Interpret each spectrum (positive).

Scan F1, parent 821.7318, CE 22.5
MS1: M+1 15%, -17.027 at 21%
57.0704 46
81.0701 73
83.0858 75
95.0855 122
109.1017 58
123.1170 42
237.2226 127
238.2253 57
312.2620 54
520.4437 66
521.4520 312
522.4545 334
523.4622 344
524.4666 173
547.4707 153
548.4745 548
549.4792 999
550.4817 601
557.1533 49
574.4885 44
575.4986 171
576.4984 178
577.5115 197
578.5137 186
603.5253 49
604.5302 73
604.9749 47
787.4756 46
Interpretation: Best ion formula, uncertain: C50H97N2O6+. Another ion of the same compound would help confirm this. Observed at 13.4 min.

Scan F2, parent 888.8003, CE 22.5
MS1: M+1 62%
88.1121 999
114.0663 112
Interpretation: Best ion formula, uncertain: C56H106NO6+. Observed at 13.3 min.

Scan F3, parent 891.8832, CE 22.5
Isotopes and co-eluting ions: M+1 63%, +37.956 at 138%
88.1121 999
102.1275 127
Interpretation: Small ions: 102.1275 C6H16N+, 88.1121 C5H14N+. No formula scored well. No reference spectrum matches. Observed at 13.5 min.

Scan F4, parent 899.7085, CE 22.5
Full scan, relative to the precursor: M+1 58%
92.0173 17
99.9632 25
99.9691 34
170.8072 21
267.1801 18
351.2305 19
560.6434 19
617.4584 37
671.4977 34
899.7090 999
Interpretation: The ion is C57H96NaO6+. Another ion of the same compound would help confirm this. Observed at 13.5 min.

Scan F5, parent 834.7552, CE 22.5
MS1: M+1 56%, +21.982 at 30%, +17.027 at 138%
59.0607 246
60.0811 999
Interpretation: Best ion formula, uncertain: C52H100NO6+. A better scan would help confirm this. Observed at 13.3 min.

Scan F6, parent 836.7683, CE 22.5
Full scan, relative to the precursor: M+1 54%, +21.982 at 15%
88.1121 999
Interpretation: Best ion formula, uncertain: C52H102NO6+. Likely class: Glycerolipids. Observed at 13.4 min.

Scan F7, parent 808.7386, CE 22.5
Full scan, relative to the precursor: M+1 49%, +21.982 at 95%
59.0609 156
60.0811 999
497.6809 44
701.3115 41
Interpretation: Best ion formula, uncertain: C50H98NO6+. Observed at 13.3 min.

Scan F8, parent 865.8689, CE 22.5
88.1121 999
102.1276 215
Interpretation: Small ions: 102.1276 C6H16N+, 88.1121 C5H14N+. No formula scored well. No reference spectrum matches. The spectrum may be mixed. Observed at 13.5 min.

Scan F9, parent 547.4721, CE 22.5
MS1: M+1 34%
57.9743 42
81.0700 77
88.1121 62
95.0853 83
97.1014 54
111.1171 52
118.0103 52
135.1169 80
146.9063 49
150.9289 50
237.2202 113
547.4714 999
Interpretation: Best ion formula, uncertain: C35H63O4+. A better scan would help confirm this. Observed at 13.4 min.

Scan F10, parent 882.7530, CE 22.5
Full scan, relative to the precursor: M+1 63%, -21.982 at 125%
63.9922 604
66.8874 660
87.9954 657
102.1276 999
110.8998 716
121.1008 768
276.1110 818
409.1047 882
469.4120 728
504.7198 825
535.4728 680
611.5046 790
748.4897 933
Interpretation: Best ion formula, uncertain: C56H100NO6+. Observed at 13.5 min.

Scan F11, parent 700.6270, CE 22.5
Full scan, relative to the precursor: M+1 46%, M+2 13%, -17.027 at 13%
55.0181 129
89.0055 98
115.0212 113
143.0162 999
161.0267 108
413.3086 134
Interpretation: Best ion formula, uncertain: C42H86NO4S+. Observed at 13.5 min.
Ranked candidates for C42H82O4S [M+NH4]+: CC(C)CCCCCCCCCCCCCCCOC(=O)CCSCCC(=O)OCCCCCCCCCCCCCCCC(C)C: 20%; octadecyl 3-(3-octadecoxy-3-oxopropyl)sulfanylpropanoate, CCCCCCCCCCCCCCCCCCOC(=O)CCSCCC(=O)OCCCCCCCCCCCCCCCCCC: 11%; CCCCCCCCC(CCCCCCCC)COC(=O)CCSCCC(=O)OCC(CCCCCCCC)CCCCCCCC: 7%; none of these: 62%

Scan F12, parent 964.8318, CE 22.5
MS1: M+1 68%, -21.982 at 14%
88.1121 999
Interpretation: Best ion formula, uncertain: C62H110NO6+. Observed at 13.5 min.

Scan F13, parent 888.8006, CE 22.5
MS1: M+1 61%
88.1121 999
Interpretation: Best ion formula, uncertain: C56H106NO6+. Observed at 13.5 min.

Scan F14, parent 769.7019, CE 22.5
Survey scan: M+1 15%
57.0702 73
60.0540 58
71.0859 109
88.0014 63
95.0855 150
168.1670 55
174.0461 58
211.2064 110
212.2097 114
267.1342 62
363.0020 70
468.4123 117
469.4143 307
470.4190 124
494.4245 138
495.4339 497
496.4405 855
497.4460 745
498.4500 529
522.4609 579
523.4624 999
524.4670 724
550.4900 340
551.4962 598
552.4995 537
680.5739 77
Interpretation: Small ions: 95.0855 C7H11+, 71.0859 C5H11+, 57.0702 C4H9+. No formula scored well. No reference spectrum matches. Observed at 13.3 min.

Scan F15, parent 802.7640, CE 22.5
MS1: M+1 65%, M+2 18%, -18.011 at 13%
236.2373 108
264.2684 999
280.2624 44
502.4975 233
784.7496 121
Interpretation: Precursor loses H2O to 784.7496. C52H100NO4+; most likely C52H99NO4 as [M+H]+. No structure assigned. Likely class: Fatty Acyls. Observed at 13.3 min.
Ranked candidates for C52H99NO4 [M+H]+: CCCCCCCCC=CCCCCCCCC(=O)OCC(NC(=O)CCCCCCCCCCCCCCC)C(O)C=CCCCCCCCCCCCCC: 45%; CCCCCCCCC=CCCCCCCCC(=O)NC(COC(=O)CCCCCCCCCCCCCCC)C(O)C=CCCCCCCCCCCCCC: 7%; none of these: 48%

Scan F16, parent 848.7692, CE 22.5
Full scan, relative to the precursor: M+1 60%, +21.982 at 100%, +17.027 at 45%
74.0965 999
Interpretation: Best ion formula, uncertain: C53H102NO6+. Observed at 13.4 min.

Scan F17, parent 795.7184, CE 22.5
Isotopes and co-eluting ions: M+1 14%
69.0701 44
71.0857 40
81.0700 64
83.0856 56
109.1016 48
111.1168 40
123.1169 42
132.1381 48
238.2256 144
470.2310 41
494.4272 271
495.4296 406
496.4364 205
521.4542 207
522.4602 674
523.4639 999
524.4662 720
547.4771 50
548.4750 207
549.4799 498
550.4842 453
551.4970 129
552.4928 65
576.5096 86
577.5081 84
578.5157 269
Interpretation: Best ion formula, uncertain: C48H95N2O6+. A better scan would help confirm this. Observed at 13.3 min.

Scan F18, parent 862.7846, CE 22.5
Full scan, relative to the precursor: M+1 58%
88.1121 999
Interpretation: Best ion formula, uncertain: C54H104NO6+. A better scan would help confirm this. Observed at 13.4 min.

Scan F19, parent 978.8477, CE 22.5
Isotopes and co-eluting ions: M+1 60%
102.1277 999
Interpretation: Best ion formula, uncertain: C63H112NO6+. Observed at 13.5 min.

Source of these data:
Species: Homo sapiens
MS platform: Thermo Q Exactive Orbitrap
Treatment: untreated control
Material: HepG2 cells
Method: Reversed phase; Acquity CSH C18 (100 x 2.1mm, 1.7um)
Time: 24 h
Strain: HepG2
Sample: variable: Control
Data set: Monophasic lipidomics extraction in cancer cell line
